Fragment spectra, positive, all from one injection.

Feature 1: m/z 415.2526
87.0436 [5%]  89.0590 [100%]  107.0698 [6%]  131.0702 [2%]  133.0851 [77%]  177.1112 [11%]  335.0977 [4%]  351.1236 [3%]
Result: Tentatively Nonaethylene glycol, OCCOCCOCCOCCOCCOCCOCCOCCOCCO (C18H38O10, [M+H]+). Likely class: Organooxygen compounds. (p = 0.59). Retention time: 96 s.
Fragment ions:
  177.1112 C8H17O4+
  133.0851 C6H13O3+
  107.0698 C4H11O3+
  89.0590 C4H9O2+
  87.0436 C4H7O2+
Ranked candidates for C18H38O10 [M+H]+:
  Nonaethylene glycol, OCCOCCOCCOCCOCCOCCOCCOCCOCCO 0.59
  something else 0.41

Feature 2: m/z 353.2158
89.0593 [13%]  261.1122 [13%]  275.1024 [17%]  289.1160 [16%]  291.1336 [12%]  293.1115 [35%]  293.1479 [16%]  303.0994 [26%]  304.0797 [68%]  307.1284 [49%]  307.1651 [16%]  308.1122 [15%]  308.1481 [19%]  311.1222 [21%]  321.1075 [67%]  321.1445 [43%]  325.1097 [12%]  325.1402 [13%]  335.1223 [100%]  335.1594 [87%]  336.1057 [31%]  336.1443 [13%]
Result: Fragments with one fitting formula: 89.0593 C4H9O2+. Retention time: 195 s.

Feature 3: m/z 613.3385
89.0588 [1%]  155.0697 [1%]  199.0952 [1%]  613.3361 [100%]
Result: Likely HO-PEG13-OH, OCCOCCOCCOCCOCCOCCOCCOCCOCCOCCOCCOCCOCCO (C26H54O14, [M+Na]+). Likely class: Organooxygen compounds. This ion alone may not settle the call. (p = 0.74). Retention time: 287 s.
Fragment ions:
  613.3361 C26H54NaO14+ precursor
  199.0952 C10H15O4+
  155.0697 C8H11O3+
  89.0588 C4H9O2+

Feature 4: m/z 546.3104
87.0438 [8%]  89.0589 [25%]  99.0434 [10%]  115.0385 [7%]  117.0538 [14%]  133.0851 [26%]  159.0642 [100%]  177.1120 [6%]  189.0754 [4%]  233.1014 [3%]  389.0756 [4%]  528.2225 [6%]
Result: Likely formula C23H44O13 ([M+NH4]+, ion C23H48NO13+). This scan alone may not settle the call. (p = 0.89). Retention time: 291 s.
Fragment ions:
  159.0642 C7H11O4+
  133.0851 C6H13O3+
  117.0538 C5H9O3+
  115.0385 C5H7O3+
  99.0434 C5H7O2+
  89.0589 C4H9O2+
  87.0438 C4H7O2+

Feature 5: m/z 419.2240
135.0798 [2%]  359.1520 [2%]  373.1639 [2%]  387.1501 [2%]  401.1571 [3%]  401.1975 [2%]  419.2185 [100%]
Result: The ion is C18H36NaO9+. This ion alone may not settle the call. Retention time: 318 s.

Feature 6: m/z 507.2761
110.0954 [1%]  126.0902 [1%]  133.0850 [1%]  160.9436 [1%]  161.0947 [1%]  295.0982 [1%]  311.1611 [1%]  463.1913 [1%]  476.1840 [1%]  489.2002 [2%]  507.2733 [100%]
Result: The ion is C22H44NaO11+. This ion alone may not settle the call. Retention time: 335 s.

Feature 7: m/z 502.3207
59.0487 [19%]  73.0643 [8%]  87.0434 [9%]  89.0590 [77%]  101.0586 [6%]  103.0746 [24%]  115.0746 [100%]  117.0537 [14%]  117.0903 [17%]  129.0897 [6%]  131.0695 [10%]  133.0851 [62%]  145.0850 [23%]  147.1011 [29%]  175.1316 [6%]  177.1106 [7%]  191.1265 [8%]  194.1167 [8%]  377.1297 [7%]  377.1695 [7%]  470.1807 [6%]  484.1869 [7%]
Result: Likely formula C22H44O11 ([M+NH4]+, ion C22H48NO11+). This scan alone may not settle the call. (p = 0.79). Retention time: 335 s.
Fragment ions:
  194.1167 C11H16NO2+
  191.1265 C9H19O4+
  177.1106 C8H17O4+
  175.1316 C9H19O3+
  147.1011 C7H15O3+
  145.0850 C7H13O3+
  133.0851 C6H13O3+
  131.0695 C6H11O3+
  129.0897 C7H13O2+
  117.0903 C6H13O2+
  117.0537 C5H9O3+
  115.0746 C6H11O2+
  103.0746 C5H11O2+
  101.0586 C5H9O2+
  89.0590 C4H9O2+
  87.0434 C4H7O2+
  73.0643 C4H9O+
  59.0487 C3H7O+

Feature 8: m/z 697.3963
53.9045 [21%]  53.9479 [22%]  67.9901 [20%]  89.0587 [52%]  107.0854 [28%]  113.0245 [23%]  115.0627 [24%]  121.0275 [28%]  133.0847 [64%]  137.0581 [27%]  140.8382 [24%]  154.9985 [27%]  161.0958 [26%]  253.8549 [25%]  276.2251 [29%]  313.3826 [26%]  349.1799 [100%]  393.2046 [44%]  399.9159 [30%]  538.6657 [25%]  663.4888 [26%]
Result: Tentative composition C31H62NaO15+. This ion alone may not settle the call. Retention time: 396 s.

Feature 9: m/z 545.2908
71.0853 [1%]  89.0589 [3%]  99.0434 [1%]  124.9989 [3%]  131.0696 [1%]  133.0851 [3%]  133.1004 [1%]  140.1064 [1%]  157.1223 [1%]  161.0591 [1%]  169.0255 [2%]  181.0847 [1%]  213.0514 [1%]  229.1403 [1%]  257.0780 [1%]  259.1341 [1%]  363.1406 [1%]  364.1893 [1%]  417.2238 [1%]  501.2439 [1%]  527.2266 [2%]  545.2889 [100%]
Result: Fragments with one fitting formula: 140.1064 C8H14NO+, 133.1004 C10H13+, 133.0851 C6H13O3+, 131.0696 C6H11O3+, 99.0434 C5H7O2+, 89.0589 C4H9O2+, 71.0853 C5H11+. Often a marker: 133.0851 (polyethylene glycol unit), 89.0589 (polyethylene glycol unit); isomers are possible. Retention time: 402 s.

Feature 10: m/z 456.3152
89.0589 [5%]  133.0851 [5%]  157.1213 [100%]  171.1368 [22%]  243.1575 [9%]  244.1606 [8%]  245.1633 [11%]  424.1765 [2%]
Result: Tentatively CCCCCCC(=O)OCCOCCOCCOCCOCCOCCOCCO (C21H42O9, [M+NH4]+). (p = 0.50). Retention time: 452 s.
Fragment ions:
  243.1575 C13H23O4+
  171.1368 C10H19O2+
  157.1213 C9H17O2+
  133.0851 C6H13O3+
  89.0589 C4H9O2+
Ranked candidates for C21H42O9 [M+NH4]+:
  CCCCCCC(=O)OCCOCCOCCOCCOCCOCCOCCO 0.50
  something else 0.50

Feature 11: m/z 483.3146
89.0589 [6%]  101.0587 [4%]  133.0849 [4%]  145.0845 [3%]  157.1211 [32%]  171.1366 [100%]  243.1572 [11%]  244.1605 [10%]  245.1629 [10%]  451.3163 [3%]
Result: Tentative composition C23H47O10+. (p = 0.87). Retention time: 455 s.
Fragment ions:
  243.1572 C13H23O4+
  171.1366 C10H19O2+
  157.1211 C9H17O2+
  133.0849 C6H13O3+
  101.0587 C5H9O2+
  89.0589 C4H9O2+

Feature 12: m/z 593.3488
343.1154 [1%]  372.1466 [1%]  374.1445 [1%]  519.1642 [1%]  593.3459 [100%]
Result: The ion is C27H54NaO12+. This ion alone may not settle the call. Retention time: 460 s.

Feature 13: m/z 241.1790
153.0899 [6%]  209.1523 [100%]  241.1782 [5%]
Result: Likely formula C14H24O3 ([M+H]+, ion C14H25O3+). (p = 0.75). Retention time: 465 s.
Fragment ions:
  241.1782 C14H25O3+ precursor
  209.1523 C13H21O2+ (CH4O lost)
  153.0899 C9H13O2+ (C5H12O lost)

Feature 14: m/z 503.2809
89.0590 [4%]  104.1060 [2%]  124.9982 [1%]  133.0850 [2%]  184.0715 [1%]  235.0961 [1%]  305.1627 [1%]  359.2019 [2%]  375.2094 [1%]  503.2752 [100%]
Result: Fragments with one fitting formula: 133.0850 C6H13O3+, 104.1060 C5H14NO+, 89.0590 C4H9O2+. Often a marker: 133.0850 (polyethylene glycol unit), 104.1060 (choline), 89.0590 (polyethylene glycol unit); isomers are possible. Retention time: 531 s.

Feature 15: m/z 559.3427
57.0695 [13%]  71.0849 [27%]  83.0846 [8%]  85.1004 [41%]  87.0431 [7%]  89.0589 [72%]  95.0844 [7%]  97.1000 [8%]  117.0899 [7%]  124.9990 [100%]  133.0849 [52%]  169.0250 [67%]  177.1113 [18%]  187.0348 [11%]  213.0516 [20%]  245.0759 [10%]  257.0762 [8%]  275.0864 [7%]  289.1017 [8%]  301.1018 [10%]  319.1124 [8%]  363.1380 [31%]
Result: Fragments with one fitting formula: 133.0849 C6H13O3+, 117.0899 C6H13O2+, 89.0589 C4H9O2+, 87.0431 C4H7O2+, 85.1004 C6H13+, 83.0846 C6H11+, 71.0849 C5H11+, 57.0695 C4H9+. Often a marker: 133.0849 (polyethylene glycol unit), 89.0589 (polyethylene glycol unit); isomers are possible. Retention time: 611 s.

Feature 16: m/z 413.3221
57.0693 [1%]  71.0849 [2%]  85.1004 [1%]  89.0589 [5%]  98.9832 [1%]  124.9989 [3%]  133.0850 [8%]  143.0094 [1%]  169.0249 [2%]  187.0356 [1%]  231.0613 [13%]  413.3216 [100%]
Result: The ion is C22H46NaO5+. This ion alone may not settle the call. Retention time: 625 s.

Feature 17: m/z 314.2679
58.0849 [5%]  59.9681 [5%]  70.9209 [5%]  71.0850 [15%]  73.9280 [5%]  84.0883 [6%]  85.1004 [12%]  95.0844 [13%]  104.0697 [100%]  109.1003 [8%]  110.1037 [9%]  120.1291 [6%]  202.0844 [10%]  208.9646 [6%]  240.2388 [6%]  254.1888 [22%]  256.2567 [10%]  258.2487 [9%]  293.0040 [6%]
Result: Candidate ion formulas, none certain: C18H36NO3+ (38% of fragment height). The first would be C18H35NO3 as [M+H]+. If C18H36NO3+: fragment formulas: 109.1003 C8H13+, 104.0697 C4H10NO2+, 95.0844 C7H11+, 85.1004 C6H13+, 71.0850 C5H11+. Retention time: 629 s.

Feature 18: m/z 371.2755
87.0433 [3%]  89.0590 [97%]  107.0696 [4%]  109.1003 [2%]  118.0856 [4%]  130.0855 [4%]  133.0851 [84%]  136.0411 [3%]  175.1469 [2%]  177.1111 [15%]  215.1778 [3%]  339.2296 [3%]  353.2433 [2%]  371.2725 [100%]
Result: Likely formula C19H40O5 ([M+Na]+, ion C19H40NaO5+). (p = 0.86). Retention time: 632 s.
Fragment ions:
  371.2725 C19H40NaO5+ precursor
  107.0696 C4H11O3+
Ranked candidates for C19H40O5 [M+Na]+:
  3-(2-hydroxy-3-tridecoxypropoxy)propane-1,2-diol, CCCCCCCCCCCCCOCC(O)COCC(O)CO 0.09
  2-[2-[2-(2-undecoxyethoxy)ethoxy]ethoxy]ethanol, CCCCCCCCCCCOCCOCCOCCOCCO 0.03
  something else 0.88

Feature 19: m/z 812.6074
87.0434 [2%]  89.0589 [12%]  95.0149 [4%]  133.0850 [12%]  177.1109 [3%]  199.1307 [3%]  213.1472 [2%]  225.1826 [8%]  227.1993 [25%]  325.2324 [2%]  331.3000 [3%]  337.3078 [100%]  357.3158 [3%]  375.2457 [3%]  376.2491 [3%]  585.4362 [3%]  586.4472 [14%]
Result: [M+NH4]+ of C42H82O13; a weak lead is CCCCCCCCCCCC(=O)OCCOCCOCCOCCOCCOCCOCCOCCOCCOCCOC(=O)CCCCCCCCC or something close to it. This scan alone may not settle the call. (p = 0.54). Retention time: 672 s.
Fragment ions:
  337.3078 C22H41O2+
  227.1993 C14H27O2+
  225.1826 C14H25O2+
  133.0850 C6H13O3+
  89.0589 C4H9O2+
Ranked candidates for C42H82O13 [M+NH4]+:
  CCCCCCCCCCCC(=O)OCCOCCOCCOCCOCCOCCOCCOCCOCCOCCOC(=O)CCCCCCCCC 0.54
  something else 0.46

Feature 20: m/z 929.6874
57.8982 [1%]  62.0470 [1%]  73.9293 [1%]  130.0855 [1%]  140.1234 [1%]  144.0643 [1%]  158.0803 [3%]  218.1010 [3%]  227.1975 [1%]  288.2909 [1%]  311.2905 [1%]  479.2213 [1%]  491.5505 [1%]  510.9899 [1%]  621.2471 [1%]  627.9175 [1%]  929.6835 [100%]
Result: Fragments with one fitting formula: 158.0803 C7H12NO3+, 144.0643 C6H10NO3+, 130.0855 C6H12NO2+. Retention time: 693 s.

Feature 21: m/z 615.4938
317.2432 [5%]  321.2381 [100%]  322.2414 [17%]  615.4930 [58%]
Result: Tentative composition C37H68NaO5+. (p = 0.57). Retention time: 775 s.
Fragment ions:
  615.4930 C37H68NaO5+ precursor
  321.2381 C18H34NaO3+
  317.2432 C19H34NaO2+

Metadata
Source given for the study: environmental samples
Acquired on: LTQ Orbitrap Elite
Sample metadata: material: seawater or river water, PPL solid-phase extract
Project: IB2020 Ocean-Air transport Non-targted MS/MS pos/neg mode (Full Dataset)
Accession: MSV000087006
